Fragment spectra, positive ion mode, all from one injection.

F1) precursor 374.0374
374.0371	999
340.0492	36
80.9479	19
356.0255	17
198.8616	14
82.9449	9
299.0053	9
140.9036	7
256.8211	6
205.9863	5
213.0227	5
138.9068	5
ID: Likely inorganic or metal-containing ion. Estimated probability 0.80.

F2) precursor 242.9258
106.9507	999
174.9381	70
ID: Likely inorganic or metal-containing ion. Estimated probability 0.80.

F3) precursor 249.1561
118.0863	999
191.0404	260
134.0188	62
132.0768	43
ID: Best ion formula, uncertain: C9H21N4O4+. Estimated probability 0.66.
Annotated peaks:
- m/z 118.0863 C5H12NO2+
- m/z 132.0768 C4H10N3O2+

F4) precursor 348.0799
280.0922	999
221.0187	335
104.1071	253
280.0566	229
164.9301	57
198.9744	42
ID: By mass alone: 104.1071 C5H14NO+. Possible markers: 104.1071 (choline). Tentative formulas, best first: C13H15N3NaO7+ 0.13. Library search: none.

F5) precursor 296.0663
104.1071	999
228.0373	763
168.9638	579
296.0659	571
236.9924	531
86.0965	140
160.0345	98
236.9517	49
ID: [M+K]+ of C8H20NO6P, probably Glycero-3-phosphocholine, C[N+](C)(C)CCOP(=O)([O-])OCC(O)CO. Another ion of the same compound would help confirm this. Estimated probability 0.84.
Annotated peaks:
- m/z 86.0965 C5H12N+
- m/z 104.1071 C5H14NO+ choline
- m/z 236.9924 C5H11KO6P+ (C3H9N lost)
- m/z 296.0659 precursor

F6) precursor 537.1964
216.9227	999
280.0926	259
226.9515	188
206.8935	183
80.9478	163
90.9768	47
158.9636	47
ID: Composition C16H40N2NaO12P2+; not identified further. Another ion of the same compound would help confirm this. Much of the strong signal is not assigned to this ion.

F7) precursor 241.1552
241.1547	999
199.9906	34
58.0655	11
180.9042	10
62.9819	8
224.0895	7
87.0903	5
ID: Best ion formula, uncertain: C12H21N2O3+. This spectrum alone may not be enough to confirm it.

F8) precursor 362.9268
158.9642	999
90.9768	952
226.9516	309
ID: Likely salt cluster ion: C5H5O10Na6+. Estimated probability 0.94.

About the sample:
Sample origin: Homo sapiens
MS platform: Thermo Q Exactive Orbitrap
Preparation in this study: Monophasic extraction from cell plates with butanol-methanol 1:1; reversed-phase Acquity CSH C18 (100 x 2.1 mm, 1.7 um) LC, Thermo Q Exactive Orbitrap, positive mode.
Strain: 22Rv1
Material: prostate cancer cells
Extract: butanol-methanol 1:1
Genotype: THEM6 knockout 2 (CRISPR)
Sample: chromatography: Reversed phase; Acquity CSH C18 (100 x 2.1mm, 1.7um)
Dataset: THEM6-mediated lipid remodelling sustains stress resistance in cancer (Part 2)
